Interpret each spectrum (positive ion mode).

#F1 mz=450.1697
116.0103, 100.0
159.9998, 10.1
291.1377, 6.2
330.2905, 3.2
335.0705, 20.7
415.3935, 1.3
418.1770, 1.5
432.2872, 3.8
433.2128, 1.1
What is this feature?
Formula candidates: C21H28N3O6S+, score 0.37. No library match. Eluted at 166 s.

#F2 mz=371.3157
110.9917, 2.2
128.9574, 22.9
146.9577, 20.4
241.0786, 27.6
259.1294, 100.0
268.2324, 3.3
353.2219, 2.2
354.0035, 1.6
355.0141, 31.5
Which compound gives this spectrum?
Composition C22H43O4+; not identified further. This scan alone may not settle the call. Much of the strong signal is not assigned to this ion. Eluted at 140 s.

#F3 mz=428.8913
98.9841, 100.0
149.0444, 3.4
172.9755, 1.3
208.9527, 59.1 = C3H8Cl2O4P+
318.9217, 13.1
341.0173, 6.8
359.0277, 12.7
What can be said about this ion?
Likely Tris(1,3-dichloro-2-propyl) phosphate, O=P(OC(CCl)CCl)(OC(CCl)CCl)OC(CCl)CCl or a close isomer (C9H15Cl6O4P, [M+H]+). Class: Organic phosphoric acids and derivatives. Eluted at 129 s.
Chance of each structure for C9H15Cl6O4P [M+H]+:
Tris(1,3-dichloro-2-propyl) phosphate, O=P(OC(CCl)CCl)(OC(CCl)CCl)OC(CCl)CCl 0.40
none of these 0.60

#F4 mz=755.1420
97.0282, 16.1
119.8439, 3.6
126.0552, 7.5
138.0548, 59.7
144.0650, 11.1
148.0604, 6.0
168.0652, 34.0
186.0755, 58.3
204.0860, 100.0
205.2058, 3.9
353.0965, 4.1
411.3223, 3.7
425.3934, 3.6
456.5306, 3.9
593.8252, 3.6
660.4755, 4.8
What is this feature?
Fragments with one fitting formula: 148.0604 C5H10NO4+, 144.0650 C6H10NO3+, 138.0548 C7H8NO2+, 126.0552 C6H8NO2+, 97.0282 C5H5O2+. Formula candidates: C30H31N2O21+, score 0.11. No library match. Eluted at 155 s.

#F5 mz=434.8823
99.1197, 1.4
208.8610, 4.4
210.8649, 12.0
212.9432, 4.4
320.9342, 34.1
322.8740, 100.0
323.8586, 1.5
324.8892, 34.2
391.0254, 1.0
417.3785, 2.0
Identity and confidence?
Likely inorganic or metal-containing ion. Eluted at 142 s.

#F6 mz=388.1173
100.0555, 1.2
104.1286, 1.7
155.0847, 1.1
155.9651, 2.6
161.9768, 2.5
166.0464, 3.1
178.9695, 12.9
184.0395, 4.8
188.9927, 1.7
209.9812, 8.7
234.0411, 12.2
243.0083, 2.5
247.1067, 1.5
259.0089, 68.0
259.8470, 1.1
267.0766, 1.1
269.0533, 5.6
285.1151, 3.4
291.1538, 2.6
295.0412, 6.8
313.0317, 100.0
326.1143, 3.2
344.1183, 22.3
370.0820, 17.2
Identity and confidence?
Composition C15H22N3O7S+; not identified further. This scan alone may not settle the call. Much of the strong signal is not assigned to this ion. Eluted at 151 s.

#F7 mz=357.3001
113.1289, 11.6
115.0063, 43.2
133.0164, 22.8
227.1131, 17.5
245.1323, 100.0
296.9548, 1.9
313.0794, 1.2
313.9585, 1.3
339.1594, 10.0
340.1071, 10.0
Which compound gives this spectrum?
Tentative composition C21H41O4+. This scan alone may not settle the call. Much of the strong signal is not assigned to this ion. Eluted at 136 s.

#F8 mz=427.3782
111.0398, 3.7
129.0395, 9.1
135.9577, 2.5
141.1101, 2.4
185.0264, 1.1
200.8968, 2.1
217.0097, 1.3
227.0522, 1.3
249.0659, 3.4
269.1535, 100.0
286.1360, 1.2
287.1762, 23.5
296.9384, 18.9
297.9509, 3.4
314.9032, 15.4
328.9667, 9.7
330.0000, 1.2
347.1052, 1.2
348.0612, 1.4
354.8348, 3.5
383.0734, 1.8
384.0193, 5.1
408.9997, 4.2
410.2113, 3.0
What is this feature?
Tentative composition C26H51O4+. This scan alone may not settle the call. Much of the strong signal is not assigned to this ion. Eluted at 141 s.

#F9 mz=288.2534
106.0863, 100.0 = C4H12NO2+
112.9998, 7.7
127.0153, 7.7
128.0705, 12.7 = C6H10NO2+
147.0202, 1.8
163.0151, 2.3
165.0309, 33.0
170.1052, 1.3
177.0308, 44.2
178.0703, 1.4
188.0905, 1.4
188.9709, 4.9
195.0413, 9.4
197.0919, 2.4
206.9817, 3.0
227.2002, 26.4 = C14H27O2+
242.1750, 3.4
259.0129, 7.8
270.2423, 4.2 = C16H32NO2+
275.0082, 4.0
288.2534, 47.5 = precursor
Which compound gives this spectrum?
[M+H]+ of C16H33NO3; a weak lead is Lauryl diethanolamide, CCCCCCCCCCCC(=O)N(CCO)CCO or something close to it. Eluted at 186 s.
Chance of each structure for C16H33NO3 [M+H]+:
Lauryl diethanolamide, CCCCCCCCCCCC(=O)N(CCO)CCO 0.33
none of these 0.67

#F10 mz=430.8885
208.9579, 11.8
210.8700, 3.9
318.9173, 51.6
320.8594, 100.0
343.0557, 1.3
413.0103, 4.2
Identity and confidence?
Tentative composition C9H16Cl6O4P+. What was isolated is the M+2 isotope of that ion. Eluted at 128 s.

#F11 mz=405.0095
97.0433, 20.1
176.9573, 2.0
209.0300, 2.6
227.1017, 4.3
274.9390, 78.1
276.0668, 1.8
289.0944, 5.5
292.9446, 42.5
306.9979, 100.0 = C6H13O10P2+
330.1140, 1.0
386.2072, 1.1
387.2198, 3.5
What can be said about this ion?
[M+H]+ of C9H14N2O12P2; best candidate, uncertain: Uridine 5'-diphosphate, O=c1ccn(C2OC(COP(=O)(O)OP(=O)(O)O)C(O)C2O)c(=O)[nH]1. This scan alone may not settle the call. Eluted at 150 s.
Chance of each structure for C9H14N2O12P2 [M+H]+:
Uridine 5'-diphosphate, O=c1ccn(C2OC(COP(=O)(O)OP(=O)(O)O)C(O)C2O)c(=O)[nH]1 0.58
none of these 0.42

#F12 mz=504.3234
106.9054, 3.4
108.0443, 34.1
114.0916, 13.6
116.0710, 9.9
132.1016, 4.4
141.1047, 3.2
234.0209, 3.0
236.2217, 3.0
293.0704, 5.3
325.0515, 3.5
367.1283, 3.6
375.1717, 100.0 = C21H28O4P+
380.8561, 3.9
407.2291, 3.5
425.5129, 2.9
431.2338, 72.0 = C25H36O4P+
487.2969, 17.0 = C29H44O4P+
Which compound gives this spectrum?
Tentative composition C29H47NO4P+. Eluted at 177 s.

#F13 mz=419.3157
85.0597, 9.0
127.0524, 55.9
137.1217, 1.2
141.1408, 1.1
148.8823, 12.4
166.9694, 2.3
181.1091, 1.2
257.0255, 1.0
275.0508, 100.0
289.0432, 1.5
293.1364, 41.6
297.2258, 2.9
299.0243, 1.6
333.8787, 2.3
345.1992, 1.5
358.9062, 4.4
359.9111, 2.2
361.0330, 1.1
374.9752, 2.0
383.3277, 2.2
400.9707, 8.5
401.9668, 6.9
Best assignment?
Composition C26H43O4+; not identified further. This scan alone may not settle the call. Much of the strong signal is not assigned to this ion. Eluted at 138 s.

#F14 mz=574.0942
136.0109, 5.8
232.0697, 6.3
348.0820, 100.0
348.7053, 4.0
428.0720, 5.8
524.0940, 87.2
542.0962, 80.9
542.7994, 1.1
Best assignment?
Composition C16H26N5O14P2+; not identified further. This scan alone may not settle the call. Eluted at 144 s.

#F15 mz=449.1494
147.1165, 1.4
163.0150, 1.1
260.9921, 9.2 = C5H11O8P2+
273.0914, 1.8
337.0234, 54.5 = C11H15O8P2+
393.0858, 100.0 = C15H23O8P2+
449.1486, 17.1 = precursor
What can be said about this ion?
Tentative composition C19H31O8P2+. This scan alone may not settle the call. Eluted at 172 s.
Chance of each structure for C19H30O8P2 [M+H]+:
CC(C)(C)c1ccc(OP2(=O)OCC3(COP(=O)(O)OC3)CO2)c(C(C)(C)C)c1 0.32
none of these 0.68

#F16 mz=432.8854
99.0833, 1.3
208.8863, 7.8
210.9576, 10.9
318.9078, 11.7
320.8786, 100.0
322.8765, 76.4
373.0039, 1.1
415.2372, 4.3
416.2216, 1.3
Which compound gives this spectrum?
Likely inorganic or metal-containing ion. Eluted at 129 s.

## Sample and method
Organism: Homo sapiens
MS platform: LTQ Orbitrap Velos
Preparation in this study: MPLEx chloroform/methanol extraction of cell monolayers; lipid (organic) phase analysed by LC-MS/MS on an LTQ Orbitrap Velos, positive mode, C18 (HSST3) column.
Material: cultured lung cells, lipid extract
Extract: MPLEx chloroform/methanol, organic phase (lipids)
Time: 36 h
Treatment: mock infection
Method: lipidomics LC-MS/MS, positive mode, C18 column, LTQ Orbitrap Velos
Strain: Calu-3
Project: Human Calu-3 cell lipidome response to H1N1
